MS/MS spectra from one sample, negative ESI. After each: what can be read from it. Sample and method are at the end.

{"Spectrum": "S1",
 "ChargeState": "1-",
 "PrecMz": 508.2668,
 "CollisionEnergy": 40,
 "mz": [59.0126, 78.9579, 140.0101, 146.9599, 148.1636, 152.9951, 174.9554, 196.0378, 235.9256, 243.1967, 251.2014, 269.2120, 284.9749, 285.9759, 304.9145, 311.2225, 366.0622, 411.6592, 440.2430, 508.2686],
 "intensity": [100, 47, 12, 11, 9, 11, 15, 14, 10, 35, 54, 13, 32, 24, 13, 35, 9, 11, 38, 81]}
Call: Ion C23H43NO9P-, likely [M-H]- of C23H44NO9P; structure open. This scan alone may not settle the call. (p = 0.80) The spectrum may be mixed. RT 456 s.
Annotated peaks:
- m/z 508.2686 precursor
- m/z 311.2225 C18H31O4-
- m/z 269.2120 C16H29O3-
- m/z 251.2014 C16H27O2-
- m/z 243.1967 C14H27O3-
- m/z 196.0378 C5H11NO5P-
- m/z 152.9951 C3H6O5P-
- m/z 140.0101 C2H7NO4P-
- m/z 78.9579 O3P-
- m/z 59.0126 C2H3O2-

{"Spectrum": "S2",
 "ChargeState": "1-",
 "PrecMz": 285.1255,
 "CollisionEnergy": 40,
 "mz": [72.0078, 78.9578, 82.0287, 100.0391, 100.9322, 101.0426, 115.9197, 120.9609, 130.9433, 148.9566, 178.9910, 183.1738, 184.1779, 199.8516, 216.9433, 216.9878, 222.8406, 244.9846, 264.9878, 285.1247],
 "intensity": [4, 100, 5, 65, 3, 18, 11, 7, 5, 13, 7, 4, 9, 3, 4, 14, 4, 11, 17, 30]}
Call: Tentative composition C14H22O4P-. The spectrum may be mixed. RT 456 s.

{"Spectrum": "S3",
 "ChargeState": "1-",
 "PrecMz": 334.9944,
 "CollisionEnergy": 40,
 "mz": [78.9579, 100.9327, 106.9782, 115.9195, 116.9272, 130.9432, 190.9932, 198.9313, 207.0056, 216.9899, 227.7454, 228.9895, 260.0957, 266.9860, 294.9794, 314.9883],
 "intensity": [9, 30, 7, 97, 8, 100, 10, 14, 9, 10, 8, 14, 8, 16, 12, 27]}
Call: Reads as inorganic or metal-containing ion. (p = 0.80) The spectrum may be mixed. RT 456 s.

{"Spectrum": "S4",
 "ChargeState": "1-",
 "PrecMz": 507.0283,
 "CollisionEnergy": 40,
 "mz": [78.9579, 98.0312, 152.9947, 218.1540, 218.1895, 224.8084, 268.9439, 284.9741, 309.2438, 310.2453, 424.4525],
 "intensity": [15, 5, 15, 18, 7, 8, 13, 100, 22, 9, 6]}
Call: Reads as inorganic or metal-containing ion. (p = 0.80) The spectrum may be mixed. RT 458 s.

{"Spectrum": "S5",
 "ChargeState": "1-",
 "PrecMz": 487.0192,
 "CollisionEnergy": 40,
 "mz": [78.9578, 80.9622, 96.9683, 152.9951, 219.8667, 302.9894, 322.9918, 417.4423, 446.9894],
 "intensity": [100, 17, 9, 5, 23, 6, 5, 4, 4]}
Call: Reads as inorganic or metal-containing ion. (p = 0.80) The spectrum may be mixed. RT 458 s.

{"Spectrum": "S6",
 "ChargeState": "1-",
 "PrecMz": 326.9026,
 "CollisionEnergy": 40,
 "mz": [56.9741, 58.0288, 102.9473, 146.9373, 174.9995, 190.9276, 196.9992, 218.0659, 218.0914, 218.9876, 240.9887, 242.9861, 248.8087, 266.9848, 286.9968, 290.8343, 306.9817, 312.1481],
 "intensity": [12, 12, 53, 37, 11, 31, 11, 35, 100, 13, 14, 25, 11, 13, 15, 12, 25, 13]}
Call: Reads as inorganic or metal-containing ion. This scan alone may not settle the call. (p = 0.78) The spectrum may be mixed. RT 458 s.

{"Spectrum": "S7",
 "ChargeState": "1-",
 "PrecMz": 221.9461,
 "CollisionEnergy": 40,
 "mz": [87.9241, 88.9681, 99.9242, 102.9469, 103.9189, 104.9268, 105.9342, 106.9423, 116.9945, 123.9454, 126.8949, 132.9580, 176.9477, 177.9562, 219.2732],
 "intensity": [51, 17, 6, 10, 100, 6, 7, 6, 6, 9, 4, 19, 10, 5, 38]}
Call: Reads as inorganic or metal-containing ion. (p = 0.80). RT 459 s.

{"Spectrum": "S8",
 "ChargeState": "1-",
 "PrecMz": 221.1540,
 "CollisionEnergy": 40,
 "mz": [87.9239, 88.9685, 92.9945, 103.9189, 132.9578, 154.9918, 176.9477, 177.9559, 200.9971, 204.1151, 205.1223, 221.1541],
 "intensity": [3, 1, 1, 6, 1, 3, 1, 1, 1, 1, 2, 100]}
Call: Ion C14H21O2-, likely [M-H]- of C14H22O2; structure open. RT 459 s.

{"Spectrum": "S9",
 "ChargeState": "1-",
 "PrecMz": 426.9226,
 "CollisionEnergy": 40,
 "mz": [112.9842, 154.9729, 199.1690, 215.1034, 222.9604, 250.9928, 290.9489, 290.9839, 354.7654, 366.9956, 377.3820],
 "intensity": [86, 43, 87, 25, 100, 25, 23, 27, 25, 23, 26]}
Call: Probably not a sample metabolite as such: salt cluster ion, C5H7N2O14Na3K-. This scan alone may not settle the call. (p = 0.84) The spectrum may be mixed. RT 459 s.

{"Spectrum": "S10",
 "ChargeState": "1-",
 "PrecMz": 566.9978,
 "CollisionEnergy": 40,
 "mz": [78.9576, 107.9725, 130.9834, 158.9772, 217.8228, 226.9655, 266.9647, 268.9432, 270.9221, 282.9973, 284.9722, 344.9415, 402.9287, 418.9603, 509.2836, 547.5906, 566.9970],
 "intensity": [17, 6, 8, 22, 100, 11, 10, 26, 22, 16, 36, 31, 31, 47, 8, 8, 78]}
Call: Reads as inorganic or metal-containing ion. (p = 0.80). RT 460 s.

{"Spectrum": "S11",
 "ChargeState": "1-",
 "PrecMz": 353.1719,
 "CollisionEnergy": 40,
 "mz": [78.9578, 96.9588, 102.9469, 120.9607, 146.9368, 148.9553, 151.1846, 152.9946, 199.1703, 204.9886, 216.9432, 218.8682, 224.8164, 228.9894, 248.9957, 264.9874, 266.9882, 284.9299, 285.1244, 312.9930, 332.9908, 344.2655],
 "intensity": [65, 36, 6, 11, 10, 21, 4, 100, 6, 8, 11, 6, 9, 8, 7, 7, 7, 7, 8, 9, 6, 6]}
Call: A weak lead: LPA 12:0, C15H31O7P, [M-H]-. (p = 0.60) The spectrum may be mixed. RT 460 s.
Annotated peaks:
- m/z 285.1244 C14H22O4P- (CH8O3 lost)
- m/z 199.1703 C12H23O2-
- m/z 152.9946 C3H6O5P-
- m/z 78.9578 O3P-

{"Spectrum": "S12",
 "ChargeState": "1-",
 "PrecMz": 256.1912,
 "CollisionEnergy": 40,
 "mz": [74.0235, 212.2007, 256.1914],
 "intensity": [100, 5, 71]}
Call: [M-H]- of C14H27NO3; probably N-Lauroylglycine, CCCCCCCCCCCC(=O)NCC(=O)O or a near isomer. (p = 0.83). RT 461 s.
Annotated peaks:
- m/z 256.1914 precursor
- m/z 212.2007 C13H26NO- (CO2 lost)
- m/z 74.0235 C2H4NO2-
Possible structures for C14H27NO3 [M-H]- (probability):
- N-Lauroylglycine, CCCCCCCCCCCC(=O)NCC(=O)O (0.83)
- not listed (0.17)

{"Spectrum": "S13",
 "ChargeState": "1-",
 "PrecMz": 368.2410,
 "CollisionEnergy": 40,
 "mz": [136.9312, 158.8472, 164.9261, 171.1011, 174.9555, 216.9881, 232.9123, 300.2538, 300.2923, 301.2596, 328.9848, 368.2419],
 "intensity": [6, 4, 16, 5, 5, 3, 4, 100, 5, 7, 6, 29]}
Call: Tentative composition C18H35NNaO5-. This ion alone may not settle the call. (p = 0.71). RT 461 s.
Annotated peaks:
- m/z 368.2419 precursor
- m/z 300.2538 C17H34NO3- (CHNaO2 lost)
- m/z 171.1011 C9H15O3-

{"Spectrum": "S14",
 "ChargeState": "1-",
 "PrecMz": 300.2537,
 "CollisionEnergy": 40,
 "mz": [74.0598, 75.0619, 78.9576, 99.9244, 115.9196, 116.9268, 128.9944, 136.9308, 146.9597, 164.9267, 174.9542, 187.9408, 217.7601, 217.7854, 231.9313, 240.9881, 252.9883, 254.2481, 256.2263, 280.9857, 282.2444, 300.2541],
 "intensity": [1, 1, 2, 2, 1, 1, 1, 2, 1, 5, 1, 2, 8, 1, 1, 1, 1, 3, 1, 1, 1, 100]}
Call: Tentative composition C17H34NO3-. RT 461 s.

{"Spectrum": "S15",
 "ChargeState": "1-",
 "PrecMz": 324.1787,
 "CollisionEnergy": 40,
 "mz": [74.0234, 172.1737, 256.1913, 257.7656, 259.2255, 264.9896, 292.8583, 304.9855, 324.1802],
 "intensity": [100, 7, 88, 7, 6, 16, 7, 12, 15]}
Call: [M-H+HCOONa]- of C14H27NO3; probably N-Lauroylglycine, CCCCCCCCCCCC(=O)NCC(=O)O or a near isomer. Likely class: Carboxylic acids and derivatives. This ion alone may not settle the call. (p = 0.76). RT 461 s.
Annotated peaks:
- m/z 324.1802 precursor
- m/z 256.1913 C14H26NO3- (CHNaO2 lost)
- m/z 74.0234 C2H4NO2-

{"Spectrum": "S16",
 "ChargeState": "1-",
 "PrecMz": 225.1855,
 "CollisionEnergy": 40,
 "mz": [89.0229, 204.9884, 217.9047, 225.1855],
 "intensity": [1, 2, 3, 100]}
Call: Tentative composition C14H25O2-. RT 462 s.

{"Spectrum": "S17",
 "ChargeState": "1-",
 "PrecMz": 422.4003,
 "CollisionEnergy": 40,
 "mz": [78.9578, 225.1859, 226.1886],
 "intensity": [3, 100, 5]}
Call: Candidate ion formulas, none certain: C27H52NO2-, score 0.80. Top candidate: [M-H]- of C27H53NO2. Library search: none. The spectrum may be mixed. RT 463 s.

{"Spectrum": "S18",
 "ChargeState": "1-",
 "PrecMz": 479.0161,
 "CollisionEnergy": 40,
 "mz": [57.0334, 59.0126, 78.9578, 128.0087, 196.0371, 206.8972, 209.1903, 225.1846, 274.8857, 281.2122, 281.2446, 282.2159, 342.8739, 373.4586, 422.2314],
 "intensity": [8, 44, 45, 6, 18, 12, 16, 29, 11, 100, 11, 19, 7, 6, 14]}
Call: No formula scored well. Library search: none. The spectrum may be mixed. RT 464 s.

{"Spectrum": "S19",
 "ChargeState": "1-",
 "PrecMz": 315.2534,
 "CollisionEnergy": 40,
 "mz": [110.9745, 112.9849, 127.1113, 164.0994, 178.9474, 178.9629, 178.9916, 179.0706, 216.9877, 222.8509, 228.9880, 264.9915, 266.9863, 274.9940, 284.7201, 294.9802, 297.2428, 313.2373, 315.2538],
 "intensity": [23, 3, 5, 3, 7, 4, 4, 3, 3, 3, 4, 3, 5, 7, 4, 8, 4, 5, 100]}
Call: Tentative composition C18H35O4-. The spectrum may be mixed. RT 464 s.

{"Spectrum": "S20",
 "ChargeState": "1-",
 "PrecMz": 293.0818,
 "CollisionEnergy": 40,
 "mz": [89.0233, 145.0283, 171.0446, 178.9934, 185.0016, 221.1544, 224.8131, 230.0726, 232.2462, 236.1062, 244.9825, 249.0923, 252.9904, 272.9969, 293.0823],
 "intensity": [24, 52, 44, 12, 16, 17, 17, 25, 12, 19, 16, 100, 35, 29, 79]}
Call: Tentative composition C18H13O4-. This scan alone may not settle the call. The spectrum may be mixed. RT 464 s.

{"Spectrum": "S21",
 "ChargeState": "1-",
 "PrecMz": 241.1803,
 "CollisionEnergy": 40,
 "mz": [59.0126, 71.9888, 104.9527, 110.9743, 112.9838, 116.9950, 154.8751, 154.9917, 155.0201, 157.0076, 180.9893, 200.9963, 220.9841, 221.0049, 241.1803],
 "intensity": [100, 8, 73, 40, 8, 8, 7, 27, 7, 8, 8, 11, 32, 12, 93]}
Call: Tentative composition C14H25O3-. This spectrum alone may not be enough to confirm it. The spectrum may be mixed. RT 464 s.

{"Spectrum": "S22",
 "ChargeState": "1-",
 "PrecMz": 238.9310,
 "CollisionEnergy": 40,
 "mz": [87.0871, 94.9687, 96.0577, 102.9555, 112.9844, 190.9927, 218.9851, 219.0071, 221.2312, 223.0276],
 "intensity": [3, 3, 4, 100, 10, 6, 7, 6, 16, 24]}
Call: Probably not a sample metabolite as such: salt cluster ion, C3H3O6ClNa3-. (p = 0.93). RT 465 s.

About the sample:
Sample origin: Edwardsiella tarda
Acquired on: Agilent 6470A
Treatment: control (no arginine)
Medium: M9 minimal medium
Material: Bacterial cells
Time: 5 h
Strain: ATCC 15947
Sample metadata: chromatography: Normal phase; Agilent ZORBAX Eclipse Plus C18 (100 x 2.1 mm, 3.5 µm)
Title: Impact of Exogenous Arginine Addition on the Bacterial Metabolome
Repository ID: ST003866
